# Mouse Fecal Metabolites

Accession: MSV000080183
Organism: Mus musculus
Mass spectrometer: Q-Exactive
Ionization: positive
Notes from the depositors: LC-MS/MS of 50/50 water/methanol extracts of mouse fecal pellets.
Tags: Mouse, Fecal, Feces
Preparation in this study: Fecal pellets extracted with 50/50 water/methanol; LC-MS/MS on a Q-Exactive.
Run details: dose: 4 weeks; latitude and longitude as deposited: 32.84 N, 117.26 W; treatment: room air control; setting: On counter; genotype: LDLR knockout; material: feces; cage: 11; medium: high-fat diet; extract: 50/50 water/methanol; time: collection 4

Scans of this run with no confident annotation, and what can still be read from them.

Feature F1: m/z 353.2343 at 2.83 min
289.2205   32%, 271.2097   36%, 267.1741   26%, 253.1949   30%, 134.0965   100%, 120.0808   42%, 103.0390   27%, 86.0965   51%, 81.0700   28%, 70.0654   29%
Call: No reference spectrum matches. Formula candidates: C21H29N4O+ (score 0.11, explains 76%). Fragments with one fitting formula: 134.0965 C9H12N+, 120.0808 C8H10N+, 103.0390 C4H7O3+, 86.0965 C5H12N+, 81.0700 C6H9+, 70.0654 C4H8N+. Commonly read as 120.0808 (phenylalanine immonium), 86.0965 (leucine or isoleucine immonium), 70.0654 (proline immonium), though other structures fit.

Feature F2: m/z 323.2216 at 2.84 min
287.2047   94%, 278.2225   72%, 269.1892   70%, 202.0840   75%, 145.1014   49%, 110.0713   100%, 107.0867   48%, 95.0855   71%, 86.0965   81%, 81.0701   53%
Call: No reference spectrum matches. Formula: undetermined. Losses from the precursor: 3 H2O to 269.1892. Fragments with one fitting formula: 145.1014 C11H13+, 107.0867 C8H11+, 95.0855 C7H11+, 86.0965 C5H12N+, 81.0701 C6H9+. Commonly read as 86.0965 (leucine or isoleucine immonium), though other structures fit.

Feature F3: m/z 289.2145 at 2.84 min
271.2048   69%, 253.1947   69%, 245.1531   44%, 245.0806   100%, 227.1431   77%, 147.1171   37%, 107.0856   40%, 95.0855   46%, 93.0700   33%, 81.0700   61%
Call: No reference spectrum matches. Formula: undetermined. Losses from the precursor: H2O to 271.2048, 2 H2O to 253.1947. Fragments with one fitting formula: 147.1171 C11H15+, 107.0856 C8H11+, 95.0855 C7H11+, 93.0700 C7H9+, 81.0700 C6H9+.

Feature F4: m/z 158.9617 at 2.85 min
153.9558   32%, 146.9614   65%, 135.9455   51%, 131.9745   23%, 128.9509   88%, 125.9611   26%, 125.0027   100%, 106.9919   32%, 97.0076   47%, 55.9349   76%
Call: Reads as inorganic or metal-containing ion. Estimated probability 0.80.

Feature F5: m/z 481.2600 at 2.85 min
481.2578   62% = C21H41N2O8S+ (precursor), 356.2424   28% = C19H34NO5+, 180.1021   28% = C10H14NO2+, 137.0600   100% = C8H9O2+, 126.0221   37% = C2H8NO3S+, 120.0808   32% = C8H10N+, 86.0965   68% = C5H12N+, 85.0285   52% = C4H5O2+, 72.0810   25% = C4H10N+, 70.0654   26% = C4H8N+
Call: Likely formula C21H40N2O8S ([M+H]+, ion C21H41N2O8S+). A better scan would help confirm this. Estimated probability 0.81.
Chance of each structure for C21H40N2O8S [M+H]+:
C[N+](C)(C)CC(CC(=O)[O-])OC(=O)CCCCCCCCCCC(=O)NCCS(=O)(=O)O (in silico) (17%)
not listed (83%)

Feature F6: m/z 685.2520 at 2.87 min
588.2886   17%, 587.2856   36% = C33H39N4O6+, 464.2164   26%, 463.2086   43%, 462.2029   48%, 343.1646   44%, 120.0809   25% = C8H10N+, 86.0965   100% = C5H12N+, 72.0810   35% = C4H10N+, 70.0654   48% = C4H8N+
Call: Ion formula probably C33H41N4O10S+. Likely class: Tetrapyrroles and derivatives. Estimated probability 0.69.

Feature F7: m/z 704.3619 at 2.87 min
288.1184   49% = C11H18N3O6+, 240.1340   54% = C11H18N3O3+, 205.0975   44% = C11H13N2O2+, 201.0873   49%, 187.1079   48% = C8H15N2O3+, 169.0972   62% = C8H13N2O2+, 159.0766   64% = C6H11N2O3+, 86.0965   100% = C5H12N+, 72.0811   89% = C4H10N+, 70.0654   53% = C4H8N+
Call: Likely formula C33H49N7O10 ([M+H]+, ion C33H50N7O10+). Estimated probability 0.80.

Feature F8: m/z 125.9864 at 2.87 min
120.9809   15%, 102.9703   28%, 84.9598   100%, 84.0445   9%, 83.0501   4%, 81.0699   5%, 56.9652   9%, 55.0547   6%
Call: Likely calcium adduct ion: CaC3H4NO2+. Estimated probability 0.65.
